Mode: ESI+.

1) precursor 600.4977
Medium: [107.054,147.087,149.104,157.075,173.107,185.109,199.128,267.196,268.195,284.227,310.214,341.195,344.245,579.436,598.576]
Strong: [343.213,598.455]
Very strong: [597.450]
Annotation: Unknown. It comes off at 10.4 min.

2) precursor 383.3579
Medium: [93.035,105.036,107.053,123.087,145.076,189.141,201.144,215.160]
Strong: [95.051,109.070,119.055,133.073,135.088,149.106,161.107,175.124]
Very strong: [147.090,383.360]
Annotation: Small ions: 161.107 C10H13N2+. It comes off at 10.5 min.

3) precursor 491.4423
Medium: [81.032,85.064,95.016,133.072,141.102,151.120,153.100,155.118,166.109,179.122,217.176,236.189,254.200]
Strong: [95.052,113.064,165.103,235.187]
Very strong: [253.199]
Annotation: Small ions: 165.103 C9H13N2O+, 155.118 C8H15N2O+, 141.102 C7H13N2O+, 85.064 C5H9O+. It comes off at 10.8 min.

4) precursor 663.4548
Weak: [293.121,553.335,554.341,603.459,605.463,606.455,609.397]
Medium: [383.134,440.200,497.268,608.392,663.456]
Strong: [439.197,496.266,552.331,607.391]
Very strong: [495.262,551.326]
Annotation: Composition C42H64O4P+; not identified further. A better scan would help confirm this. It comes off at 11.0 min.

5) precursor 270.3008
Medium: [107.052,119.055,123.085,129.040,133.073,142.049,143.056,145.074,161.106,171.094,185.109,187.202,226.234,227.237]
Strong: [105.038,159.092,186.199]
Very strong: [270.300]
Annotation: Unassigned. It comes off at 11.3 min.

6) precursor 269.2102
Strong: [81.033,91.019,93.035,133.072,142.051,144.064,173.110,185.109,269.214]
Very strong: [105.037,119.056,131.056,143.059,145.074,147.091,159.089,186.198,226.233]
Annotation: Small ions: 81.033 C5H5O+. It comes off at 11.3 min.

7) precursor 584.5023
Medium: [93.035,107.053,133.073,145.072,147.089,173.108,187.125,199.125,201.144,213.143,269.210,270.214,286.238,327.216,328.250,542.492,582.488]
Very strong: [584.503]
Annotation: Losses from the precursor: C2H2O to 542.492. It comes off at 11.3 min.

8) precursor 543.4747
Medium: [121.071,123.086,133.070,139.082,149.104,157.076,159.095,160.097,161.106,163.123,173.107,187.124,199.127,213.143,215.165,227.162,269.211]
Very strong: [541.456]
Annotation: Small ions: 163.123 C10H15N2+, 160.097 C7H14NO3+, 157.076 C10H9N2+. Tentative formulas, best first: C31H63N2O5+ (39% of fragment height). It comes off at 11.3 min.

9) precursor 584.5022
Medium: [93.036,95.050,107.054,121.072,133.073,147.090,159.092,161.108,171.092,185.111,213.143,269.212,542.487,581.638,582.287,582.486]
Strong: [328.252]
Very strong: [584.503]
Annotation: Unknown. It comes off at 11.8 min.

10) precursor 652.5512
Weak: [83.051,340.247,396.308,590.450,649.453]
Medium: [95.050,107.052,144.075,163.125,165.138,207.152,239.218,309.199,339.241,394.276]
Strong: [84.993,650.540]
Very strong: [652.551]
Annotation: Small ions: 165.138 C10H17N2+. It comes off at 11.9 min.

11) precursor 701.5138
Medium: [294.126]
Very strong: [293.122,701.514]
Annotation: Tentative formulas, best first: C39H74O8P+ (86% of fragment height). If right, neutral C39H73O8P, [M+H]+. It comes off at 12.1 min.

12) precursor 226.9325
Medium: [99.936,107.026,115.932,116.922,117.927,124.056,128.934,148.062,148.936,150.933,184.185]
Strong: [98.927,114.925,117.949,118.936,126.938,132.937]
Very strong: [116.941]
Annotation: Likely inorganic or metal-containing ion. It comes off at 12.3 min.

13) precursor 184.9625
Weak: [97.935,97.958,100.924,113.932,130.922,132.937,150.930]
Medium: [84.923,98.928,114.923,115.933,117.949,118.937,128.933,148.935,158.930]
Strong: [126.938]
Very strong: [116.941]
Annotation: Likely inorganic or metal-containing ion. It comes off at 12.3 min.

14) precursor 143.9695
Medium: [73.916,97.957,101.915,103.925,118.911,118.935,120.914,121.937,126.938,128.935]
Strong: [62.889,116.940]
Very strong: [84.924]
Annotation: Likely inorganic or metal-containing ion. It comes off at 12.3 min.

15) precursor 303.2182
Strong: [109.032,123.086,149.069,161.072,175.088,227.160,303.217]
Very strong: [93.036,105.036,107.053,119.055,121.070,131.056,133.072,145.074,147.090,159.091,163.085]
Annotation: Unknown. It comes off at 12.4 min.

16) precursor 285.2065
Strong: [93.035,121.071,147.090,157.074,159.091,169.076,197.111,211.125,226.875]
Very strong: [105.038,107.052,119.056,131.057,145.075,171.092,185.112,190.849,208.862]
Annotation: Not annotated. It comes off at 12.5 min.

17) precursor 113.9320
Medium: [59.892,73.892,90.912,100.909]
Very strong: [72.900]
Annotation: Likely inorganic or metal-containing ion. It comes off at 12.5 min.

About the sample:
Organism: Sarcophyton glaucum
Mass spectrometer: maXis
Sample metadata: strain: S. glaucum clade D; setting: Turtle Cove; method: C18 reverse phase, ESI positive, maXis; material: soft coral crude extract; extract: dichloromethane-methanol (1:1); latitude and longitude as deposited: 7.08 N, 134.26 E
Title: Sarcophyton coral samples from Palau
Accession: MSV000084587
